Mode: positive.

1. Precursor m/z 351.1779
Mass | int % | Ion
81.0701 | 3 | 
93.0699 | 3 | C7H9+
95.0856 | 5 | C7H11+
97.0647 | 3 | C6H9O+
99.0442 | 3 | C5H7O2+
109.1011 | 5 | C8H13+
111.0804 | 4 | C7H11O+
113.0595 | 3 | 
119.0857 | 4 | C9H11+
121.1012 | 5 | C9H13+
123.0417 | 23 | C5H8NaO2+
123.0806 | 10 | 
137.0576 | 3 | C6H10NaO2+
137.0961 | 5 | C9H13O+
137.1146 | 3 | 
138.1177 | 7 | 
139.1214 | 7 | 
140.1243 | 3 | 
163.0733 | 4 | C8H12NaO2+ (C9H16O4 lost)
177.0895 | 4 | C9H14NaO2+ (C8H14O4 lost)
179.0685 | 8 | C8H12NaO3+ (C9H16O3 lost)
181.0833 | 4 | C8H14NaO3+ (C9H14O3 lost)
193.0834 | 8 | C9H14NaO3+ (C8H14O3 lost)
219.0987 | 3 | C11H16NaO3+ (C6H12O3 lost)
233.1157 | 10 | C12H18NaO3+ (C5H10O3 lost)
235.0945 | 23 | C11H16NaO4+ (C6H12O2 lost)
235.1311 | 5 | C12H20NaO3+ (C5H8O3 lost)
237.1106 | 12 | C11H18NaO4+ (C6H10O2 lost)
249.1466 | 3 | C13H22NaO3+ (C4H6O3 lost)
251.1246 | 6 | C12H20NaO4+ (C5H8O2 lost)
291.1228 | 3 | 
291.1556 | 7 | 
291.1913 | 3 | 
293.1362 | 73 | C14H22NaO5+ (C3H6O lost)
293.1722 | 5 | C15H26NaO4+ (C2H2O2 lost)
351.1783 | 100 | C17H28NaO6+ precursor
What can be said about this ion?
Ion C17H28NaO6+, likely [M+Na]+ of C17H28O6; structure open. Confidence 0.83. Retention time: 610 s.

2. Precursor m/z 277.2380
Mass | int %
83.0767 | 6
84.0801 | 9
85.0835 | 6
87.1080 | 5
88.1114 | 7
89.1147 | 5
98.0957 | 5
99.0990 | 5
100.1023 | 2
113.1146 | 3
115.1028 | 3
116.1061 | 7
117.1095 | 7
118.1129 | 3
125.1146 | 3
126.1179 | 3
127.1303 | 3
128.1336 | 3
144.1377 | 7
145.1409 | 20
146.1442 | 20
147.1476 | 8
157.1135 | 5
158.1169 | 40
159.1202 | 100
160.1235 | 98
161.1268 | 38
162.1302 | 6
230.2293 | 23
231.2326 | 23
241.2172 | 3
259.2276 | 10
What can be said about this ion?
Ion formula probably C15H33O4+. This scan alone may not settle the call. Much of the strong signal is not assigned to this ion. Retention time: 610 s.

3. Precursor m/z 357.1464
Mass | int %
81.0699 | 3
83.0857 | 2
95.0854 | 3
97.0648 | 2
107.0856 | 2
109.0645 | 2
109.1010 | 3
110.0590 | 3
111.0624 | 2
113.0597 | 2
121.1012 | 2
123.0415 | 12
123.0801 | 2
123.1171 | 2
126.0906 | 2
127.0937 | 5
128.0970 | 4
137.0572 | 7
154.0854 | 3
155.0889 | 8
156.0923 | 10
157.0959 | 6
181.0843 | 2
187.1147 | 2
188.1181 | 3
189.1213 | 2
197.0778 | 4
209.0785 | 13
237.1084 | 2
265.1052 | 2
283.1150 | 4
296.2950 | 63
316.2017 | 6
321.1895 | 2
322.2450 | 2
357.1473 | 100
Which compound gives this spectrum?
Low-mass fragments fit 109.1010 C8H13+, 95.0854 C7H11+. Retention time: 614 s.

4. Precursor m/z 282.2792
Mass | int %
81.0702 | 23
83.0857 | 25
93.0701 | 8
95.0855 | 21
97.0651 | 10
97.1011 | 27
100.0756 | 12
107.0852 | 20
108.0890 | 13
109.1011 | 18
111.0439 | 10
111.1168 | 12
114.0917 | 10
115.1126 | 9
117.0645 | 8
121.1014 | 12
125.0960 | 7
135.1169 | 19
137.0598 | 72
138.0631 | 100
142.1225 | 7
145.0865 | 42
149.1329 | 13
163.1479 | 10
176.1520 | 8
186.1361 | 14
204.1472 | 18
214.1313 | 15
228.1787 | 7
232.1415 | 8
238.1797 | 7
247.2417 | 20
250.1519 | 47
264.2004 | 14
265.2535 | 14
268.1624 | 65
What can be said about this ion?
Composition C18H36NO+; not identified further. This scan alone may not settle the call. Retention time: 615 s.

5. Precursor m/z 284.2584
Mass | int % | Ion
81.0701 | 57 | C6H9+
83.0857 | 34 | C6H11+
93.0699 | 10 | C7H9+ (C10H25NO2 lost)
95.0856 | 43 | C7H11+ (C10H23NO2 lost)
97.1012 | 29 | C7H13+ (C10H21NO2 lost)
99.0715 | 6 | 
100.0749 | 7 | C5H10NO+ (C12H24O lost)
107.0854 | 6 | C8H11+ (C9H23NO2 lost)
109.1013 | 41 | C8H13+ (C9H21NO2 lost)
111.0801 | 9 | C7H11O+ (C10H23NO lost)
111.1168 | 17 | C8H15+ (C9H19NO2 lost)
119.0858 | 10 | C9H11+ (C8H23NO2 lost)
121.1012 | 14 | C9H13+ (C8H21NO2 lost)
123.1168 | 34 | C9H15+ (C8H19NO2 lost)
125.1323 | 7 | C9H17+ (C8H17NO2 lost)
133.1015 | 15 | C10H13+ (C7H21NO2 lost)
135.1170 | 10 | C10H15+ (C7H19NO2 lost)
137.0961 | 9 | C9H13O+ (C8H21NO lost)
137.1323 | 7 | C10H17+ (C7H17NO2 lost)
141.1275 | 71 | C9H17O+ (C8H17NO lost)
147.1169 | 12 | C11H15+ (C6H19NO2 lost)
149.1325 | 12 | C11H17+ (C6H17NO2 lost)
151.1118 | 6 | C10H15O+ (C7H19NO lost)
151.1480 | 7 | C11H19+ (C6H15NO2 lost)
161.1323 | 13 | 
165.1270 | 7 | 
165.1637 | 6 | C12H21+ (C5H13NO2 lost)
175.1481 | 12 | 
179.1429 | 6 | 
221.2270 | 13 | C16H29+ (CH5NO2 lost)
231.2106 | 45 | C17H27+ (2 H2O + NH3 lost)
239.2370 | 16 | C16H31O+ (CH3NO lost)
243.1357 | 100 | 
249.2216 | 36 | C17H29O+ (H2O + NH3 lost)
267.2321 | 24 | C17H31O2+ (NH3 lost)
284.2615 | 33 | C17H34NO2+ precursor
Which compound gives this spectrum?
Composition C17H34NO2+; not identified further. Confidence 1.00. Retention time: 618 s.

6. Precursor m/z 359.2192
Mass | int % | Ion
83.0492 | 1 | C5H7O+
83.0855 | 2 | C6H11+
95.0853 | 2 | C7H11+
97.0646 | 2 | C6H9O+
97.1012 | 1 | C7H13+
101.0593 | 2 | C5H9O2+
105.0336 | 4 | C7H5O+
107.0853 | 2 | C8H11+
109.1010 | 2 | C8H13+
111.0437 | 3 | C6H7O2+
111.0802 | 2 | C7H11O+
113.0593 | 2 | C6H9O2+
115.0752 | 1 | C6H11O2+
119.0849 | 1 | C9H11+
121.1008 | 2 | C9H13+
123.0417 | 8 | C5H8NaO2+
123.0798 | 1 | 
123.1165 | 1 | C9H15+
129.0543 | 1 | C6H9O3+
137.0570 | 3 | C6H10NaO2+
137.0948 | 1 | 
153.0909 | 1 | C9H13O2+
179.0677 | 1 | C8H12NaO3+ (C12H20O lost)
181.0827 | 1 | C8H14NaO3+ (C12H18O lost)
197.0769 | 3 | 
199.1687 | 1 | C12H23O2+ (C8H9NaO2 lost)
211.0942 | 1 | C9H16NaO4+ (C11H16 lost)
270.2498 | 1 | 
271.1145 | 1 | 
285.1296 | 1 | 
309.2504 | 1 | 
315.2321 | 1 | 
318.2088 | 1 | 
318.2407 | 12 | 
341.0146 | 2 | 
359.2177 | 100 | C20H32NaO4+ precursor
Identity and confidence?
Ion C20H32NaO4+, likely [M+Na]+ of C20H32O4; structure open. Confidence 0.89. Retention time: 619 s.

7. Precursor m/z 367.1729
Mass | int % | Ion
83.0859 | 9 | C6H11+
91.0541 | 17 | C7H7+
95.0856 | 11 | C7H11+
97.0648 | 12 | C6H9O+
109.0649 | 8 | C7H9O+
109.1011 | 14 | C8H13+
111.0805 | 9 | C7H11O+
119.0854 | 9 | C9H11+
121.0625 | 21 | C6H10NaO+
121.1013 | 8 | C9H13+
123.0416 | 100 | C5H8NaO2+
123.0804 | 17 | 
123.1171 | 8 | C9H15+
125.0211 | 11 | C4H6NaO3+
137.0574 | 71 | C6H10NaO2+
137.0959 | 9 | C9H13O+
165.0523 | 9 | C7H10NaO3+
177.0885 | 8 | C9H14NaO2+ (C8H14O5 lost)
179.0679 | 42 | C8H12NaO3+ (C9H16O4 lost)
181.0836 | 13 | C8H14NaO3+ (C9H14O4 lost)
193.0837 | 24 | C9H14NaO3+ (C8H14O4 lost)
195.0996 | 17 | C9H16NaO3+ (C8H12O4 lost)
209.0786 | 11 | C9H14NaO4+ (C8H14O3 lost)
223.0950 | 9 | C10H16NaO4+ (C7H12O3 lost)
235.1309 | 11 | C12H20NaO3+ (C5H8O4 lost)
237.1099 | 97 | C11H18NaO4+ (C6H10O3 lost)
249.1099 | 8 | C12H18NaO4+ (C5H10O3 lost)
293.1361 | 21 | C14H22NaO5+ (C3H6O2 lost)
307.1524 | 11 | C15H24NaO5+ (C2H4O2 lost)
309.1303 | 12 | C14H22NaO6+ (C3H6O lost)
309.1667 | 15 | C15H26NaO5+ (C2H2O2 lost)
317.2776 | 16 | 
331.3192 | 20 | 
351.1744 | 8 | 
352.1821 | 14 | 
367.1733 | 56 | C17H28NaO7+ precursor
Which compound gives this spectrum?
Ion formula probably C17H28NaO7+. Confidence 0.76. Retention time: 620 s.

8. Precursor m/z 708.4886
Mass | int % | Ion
87.0442 | 26 | C4H7O2+
89.0598 | 100 | C4H9O2+
93.0701 | 2 | 
97.0648 | 2 | 
99.0440 | 3 | 
107.0704 | 2 | 
121.0648 | 20 | C8H9O+
123.0804 | 2 | 
131.0704 | 10 | C6H11O3+
133.0859 | 75 | C6H13O3+
135.0802 | 2 | 
147.0803 | 13 | C10H11O+
149.0961 | 5 | C10H13O+
163.1120 | 3 | 
165.0911 | 12 | C10H13O2+
175.0966 | 4 | C8H15O4+
177.1125 | 22 | C8H17O4+
191.1064 | 4 | 
193.1224 | 4 | 
209.1172 | 4 | 
211.1329 | 3 | 
219.1224 | 2 | 
221.1391 | 3 | 
233.1903 | 27 | C16H25O+
235.1329 | 2 | 
259.2049 | 4 | C18H27O+
275.2379 | 3 | 
277.1862 | 2 | 
277.2164 | 42 | C18H29O2+
303.2325 | 3 | 
321.2432 | 6 | C20H33O3+
691.4656 | 9 | 
708.4917 | 9 | C36H70NO12+ precursor
What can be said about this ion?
Tentatively Octoxynol-11, CC(C)(C)CC(C)(C)c1ccc(OCCOCCOCCOCCOCCOCCOCCOCCOCCOCCOCCO)cc1 (C36H66O12, [M+NH4]+). Confidence 0.58. Retention time: 622 s.
Ranked candidates for C36H66O12 [M+NH4]+: Octoxynol-11, CC(C)(C)CC(C)(C)c1ccc(OCCOCCOCCOCCOCCOCCOCCOCCOCCOCCOCCO)cc1 0.58; CCCCCCCCc1ccc(OCCOCCOCCOCCOCCOCCOCCOCCOCCOCCOCCO)cc1 0.08; something else 0.34

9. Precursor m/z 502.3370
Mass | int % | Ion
87.0442 | 49 | C4H7O2+
89.0598 | 19 | C4H9O2+
93.0700 | 4 | 
103.0390 | 100 | C4H7O3+
103.0752 | 3 | 
107.0856 | 3 | 
121.0648 | 33 | C8H9O+
131.0703 | 40 | C6H11O3+
133.0651 | 3 | 
133.0860 | 17 | C6H13O3+
135.0804 | 24 | C9H11O+
147.0652 | 11 | C6H11O4+
147.0804 | 9 | C10H11O+
149.0963 | 6 | C10H13O+
161.0963 | 4 | 
163.0965 | 3 | 
165.0911 | 30 | C10H13O2+
175.0968 | 11 | C8H15O4+
177.0910 | 6 | C11H13O2+
179.1067 | 18 | C11H15O2+
191.0916 | 5 | C8H15O5+
209.1174 | 11 | C12H17O3+
221.1175 | 14 | C13H17O3+
223.1329 | 3 | 
233.1902 | 15 | C16H25O+
235.1165 | 7 | 
241.1436 | 34 | C13H21O4+
271.1541 | 4 | 
277.2164 | 21 | C18H29O2+
309.1701 | 8 | 
321.2424 | 3 | 
327.1814 | 2 | 
345.1903 | 3 | 
373.1860 | 41 | C18H29O8+ (C8H19N lost)
485.3112 | 4 | 
502.3371 | 9 | C26H48NO8+ precursor
What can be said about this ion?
Tentatively CC(C)(C)CC(C)(C)c1ccc(OCCOCCOCCOCCOCCOCC(=O)O)cc1 (C26H44O8, [M+NH4]+). Confidence 0.59. Retention time: 624 s.
Ranked candidates for C26H44O8 [M+NH4]+: CC(C)(C)CC(C)(C)c1ccc(OCCOCCOCCOCCOCCOCC(=O)O)cc1 0.59; CCCCCCCCc1ccc(OCCOCCOCCOCCOCCOCC(=O)O)cc1 0.12; CCCCCC(C)(C)c1ccc(OCCOCCOCCOCCOCCOCC(=O)O)cc1 0.03; something else 0.26

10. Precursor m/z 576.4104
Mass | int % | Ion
87.0442 | 13 | C4H7O2+
89.0598 | 100 | C4H9O2+
93.0699 | 2 | 
119.0493 | 2 | 
121.0648 | 31 | C8H9O+
131.0703 | 5 | C6H11O3+
133.0859 | 71 | C6H13O3+
135.0801 | 2 | 
147.0805 | 14 | C10H11O+
149.0962 | 5 | C10H13O+
163.1116 | 3 | 
165.0911 | 23 | C10H13O2+
167.1063 | 2 | 
175.0965 | 3 | 
177.1125 | 20 | C8H17O4+
177.1273 | 3 | 
191.1070 | 4 | 
209.1172 | 8 | C12H17O3+
211.1329 | 2 | 
221.1388 | 4 | C10H21O5+
233.1901 | 32 | C16H25O+
235.1334 | 2 | 
255.1601 | 2 | 
259.2058 | 3 | 
277.2164 | 46 | C18H29O2+
321.2427 | 8 | 
359.2071 | 3 | 
403.2324 | 2 | 
447.2591 | 16 | C22H39O9+ (C8H19N lost)
559.3842 | 22 | C30H55O9+ (NH3 lost)
576.4101 | 8 | C30H58NO9+ precursor
What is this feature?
Tentatively Anapoe-X-114, CC(C)(C)CC(C)(C)c1ccc(OCCOCCOCCOCCOCCOCCOCCOCCO)cc1 (C30H54O9, [M+NH4]+). Confidence 0.53. Retention time: 624 s.
Ranked candidates for C30H54O9 [M+NH4]+: Anapoe-X-114, CC(C)(C)CC(C)(C)c1ccc(OCCOCCOCCOCCOCCOCCOCCOCCO)cc1 0.53; CCCCCCCCc1ccc(OCCOCCOCCOCCOCCOCCOCCOCCO)cc1 0.11; something else 0.36

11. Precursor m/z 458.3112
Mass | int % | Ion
87.0442 | 75 | C4H7O2+
89.0598 | 30 | 
89.0651 | 4 | 
93.0699 | 5 | C7H9+
103.0391 | 100 | C4H7O3+
107.0857 | 6 | C8H11+
109.0649 | 13 | C7H9O+
109.1012 | 4 | C8H13+
121.0649 | 56 | C8H9O+
131.0704 | 17 | C6H11O3+
133.0647 | 8 | C9H9O+
133.0861 | 10 | 
135.0806 | 42 | C9H11O+
147.0653 | 9 | C6H11O4+
147.0803 | 8 | C10H11O+
149.0962 | 22 | C10H13O+
159.0803 | 9 | C11H11O+
161.0959 | 7 | C11H13O+
165.0913 | 36 | C10H13O2+
177.0910 | 37 | C11H13O2+
179.1067 | 24 | C11H15O2+
197.1173 | 71 | C11H17O3+
209.1177 | 23 | C12H17O3+
221.1176 | 9 | C13H17O3+
227.1275 | 8 | C12H19O4+
233.1903 | 17 | C16H25O+
235.1174 | 5 | C10H19O6+
265.1432 | 30 | 
277.2166 | 13 | C18H29O2+ (C6H15NO5 lost)
283.1554 | 14 | 
289.2159 | 6 | 
315.1808 | 13 | C16H27O6+ (C8H17NO lost)
329.1597 | 85 | C16H25O7+ (C8H19N lost)
357.1482 | 4 | 
402.2637 | 8 | 
420.2750 | 5 | 
Identity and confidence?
Ion C24H44NO7+, likely [M+NH4]+ of C24H40O7; structure open. Confidence 0.83. Retention time: 625 s.
Ranked candidates for C24H40O7 [M+NH4]+: CC(C)(C)CC(C)(C)c1ccc(OCCOCCOCCOCCOCC(=O)O)cc1 (in silico) 0.12; CCCCCC(C)(C)c1ccc(OCCOCCOCCOCCOCC(=O)O)cc1 0.10; something else 0.78

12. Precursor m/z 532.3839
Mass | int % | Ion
87.0442 | 11 | C4H7O2+
89.0598 | 100 | 
93.0700 | 4 | C7H9+
119.0492 | 3 | 
121.0649 | 45 | C8H9O+
131.0702 | 3 | 
133.0860 | 76 | 
135.0806 | 2 | 
147.0805 | 16 | C10H11O+
149.0962 | 5 | C10H13O+
163.1119 | 3 | 
165.0911 | 32 | C10H13O2+
167.1069 | 2 | 
177.1124 | 26 | 
191.1067 | 4 | C12H15O2+
209.1174 | 16 | C12H17O3+
211.1340 | 2 | 
221.1379 | 3 | 
233.1902 | 35 | C16H25O+
235.1331 | 2 | 
259.2063 | 3 | 
271.1544 | 2 | 
277.2165 | 47 | C18H29O2+
303.2314 | 2 | 
315.1811 | 4 | C16H27O6+
321.2427 | 12 | 
359.2067 | 4 | 
403.2330 | 34 | C20H35O8+ (C8H19N lost)
515.3581 | 32 | C28H51O8+ (NH3 lost)
532.3842 | 6 | C28H54NO8+ precursor
Best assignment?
Likely CC(C)(C)CC(C)(C)c1ccc(OCCOCCOCCOCCOCCOCCOCCO)cc1 (C28H50O8, [M+NH4]+). Class: Benzene and substituted derivatives. Confidence 0.74. Retention time: 625 s.
Ranked candidates for C28H50O8 [M+NH4]+: CC(C)(C)CC(C)(C)c1ccc(OCCOCCOCCOCCOCCOCCOCCO)cc1 0.74; something else 0.26

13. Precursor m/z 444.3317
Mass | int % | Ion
87.0441 | 3 | 
89.0597 | 64 | 
93.0699 | 6 | C7H9+
119.0491 | 2 | 
121.0648 | 63 | C8H9O+
133.0859 | 51 | 
147.0804 | 10 | C10H11O+
149.0961 | 2 | 
165.0911 | 45 | C10H13O2+
177.1124 | 9 | 
209.1172 | 19 | C12H17O3+
227.1278 | 5 | C12H19O4+
233.1901 | 17 | C16H25O+
271.1539 | 4 | 
277.2163 | 19 | 
315.1804 | 100 | C16H27O6+ (C8H19N lost)
321.2423 | 2 | 
427.3055 | 25 | C24H43O6+ (NH3 lost)
Identity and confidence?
Likely CC(C)(C)CC(C)(C)c1ccc(OCCOCCOCCOCCOCCO)cc1 (C24H42O6, [M+NH4]+). Confidence 0.77. Retention time: 625 s.
Ranked candidates for C24H42O6 [M+NH4]+: CC(C)(C)CC(C)(C)c1ccc(OCCOCCOCCOCCOCCO)cc1 0.77; something else 0.23

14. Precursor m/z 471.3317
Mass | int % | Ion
87.0441 | 7 | C4H7O2+
89.0598 | 100 | 
91.0543 | 3 | 
93.0701 | 9 | C7H9+
95.0492 | 2 | 
107.0705 | 2 | 
119.0493 | 4 | 
119.0857 | 2 | 
121.0649 | 69 | C8H9O+
122.0680 | 2 | 
133.0860 | 62 | 
135.0804 | 4 | 
147.0806 | 17 | C10H11O+
149.0965 | 5 | C10H13O+
163.1125 | 3 | 
165.0912 | 51 | C10H13O2+
166.0947 | 2 | 
177.1124 | 15 | 
191.1062 | 2 | 
209.1172 | 15 | C12H17O3+
233.1902 | 30 | C16H25O+
271.1543 | 3 | 
277.2166 | 35 | C18H29O2+ (C8H18O5 lost)
315.1804 | 7 | C16H27O6+ (C10H20O lost)
316.1845 | 6 | 
321.2439 | 2 | 
359.2066 | 23 | C18H31O7+ (C8H16 lost)
428.3105 | 2 | 
447.3484 | 2 | 
471.3353 | 4 | C26H47O7+ precursor
What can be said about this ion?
Likely CC(C)(C)CC(C)(C)c1ccc(OCCOCCOCCOCCOCCOCCO)cc1 (C26H46O7, [M+H]+). Confidence 0.71. Retention time: 626 s.
Ranked candidates for C26H46O7 [M+H]+: CC(C)(C)CC(C)(C)c1ccc(OCCOCCOCCOCCOCCOCCO)cc1 0.71; something else 0.29

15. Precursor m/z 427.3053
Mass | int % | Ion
87.0443 | 4 | C4H7O2+
89.0598 | 100 | 
91.0542 | 4 | 
93.0700 | 11 | C7H9+
95.0491 | 3 | 
107.0705 | 3 | 
119.0494 | 4 | 
119.0857 | 2 | 
121.0649 | 100 | C8H9O+
133.0860 | 67 | 
135.0805 | 3 | 
139.0754 | 2 | 
147.0805 | 16 | C10H11O+
149.0966 | 3 | 
163.1122 | 2 | 
165.0912 | 61 | C10H13O2+
177.1126 | 10 | 
209.1173 | 23 | C12H17O3+
227.1278 | 6 | C12H19O4+
233.1902 | 22 | C16H25O+ (C8H18O5 lost)
271.1545 | 11 | C14H23O5+ (C10H20O lost)
272.1579 | 7 | 
277.2165 | 22 | C18H29O2+ (C6H14O4 lost)
315.1805 | 56 | C16H27O6+ (C8H16 lost)
359.1458 | 4 | 
427.3053 | 4 | C24H43O6+ precursor
Identity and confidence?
Likely CC(C)(C)CC(C)(C)c1ccc(OCCOCCOCCOCCOCCO)cc1 (C24H42O6, [M+H]+). Class: Benzene and substituted derivatives. Confidence 0.71. Retention time: 627 s.
Ranked candidates for C24H42O6 [M+H]+: CC(C)(C)CC(C)(C)c1ccc(OCCOCCOCCOCCOCCO)cc1 0.71; something else 0.29

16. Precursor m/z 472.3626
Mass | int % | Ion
89.0599 | 47 | 
93.0700 | 8 | C7H9+
95.0856 | 12 | C7H11+
99.0440 | 7 | C5H7O2+
99.0802 | 6 | C6H11O+
107.0856 | 8 | C8H11+
109.1013 | 12 | C8H13+
113.0600 | 6 | C6H9O2+
121.0649 | 36 | C8H9O+
121.1016 | 7 | C9H13+
123.0422 | 6 | 
123.0804 | 7 | 
123.1170 | 7 | C9H15+
133.0859 | 36 | 
134.0894 | 5 | 
135.1168 | 5 | C10H15+
137.0960 | 23 | C9H13O+
141.0903 | 5 | C8H13O2+
147.0815 | 6 | 
163.1119 | 5 | C11H15O+
165.0910 | 27 | C10H13O2+
167.1073 | 5 | C10H15O2+
177.1128 | 9 | 
200.9527 | 29 | 
209.1178 | 12 | C12H17O3+
227.2011 | 7 | C14H27O2+
233.1908 | 6 | C16H25O+
234.1945 | 6 | 
271.1538 | 5 | C14H23O5+
277.2175 | 7 | 
278.2195 | 9 | 
315.1803 | 100 | C16H27O6+ (C10H23N lost)
360.2138 | 5 | 
427.3061 | 43 | C24H43O6+ (C2H7N lost)
455.0011 | 6 | 
472.3632 | 83 | C26H50NO6+ precursor
Identity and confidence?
Ion C26H50NO6+, likely [M+NH4]+ of C26H46O6; structure open. Class: Benzene and substituted derivatives. Confidence 0.80. Retention time: 627 s.
Ranked candidates for C26H46O6 [M+NH4]+: CCOCCOCCOCCOCCOCCOc1ccc(C(C)(C)CC(C)(C)C)cc1 0.11; CCCCCCCC(C)(C)c1ccc(OCCOCCOCCOCCOCCO)cc1 (in silico) 0.03; something else 0.86

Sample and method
Source given for the study: environmental samples
Acquired on: Q Exactive
Preparation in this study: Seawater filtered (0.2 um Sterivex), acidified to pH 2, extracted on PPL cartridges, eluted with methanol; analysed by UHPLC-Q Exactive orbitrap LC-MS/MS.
Sample: setting: dark incubation experiment; material: seawater dissolved organic matter extract; time: initial; extract: PPL solid-phase extraction, methanol eluate
Study: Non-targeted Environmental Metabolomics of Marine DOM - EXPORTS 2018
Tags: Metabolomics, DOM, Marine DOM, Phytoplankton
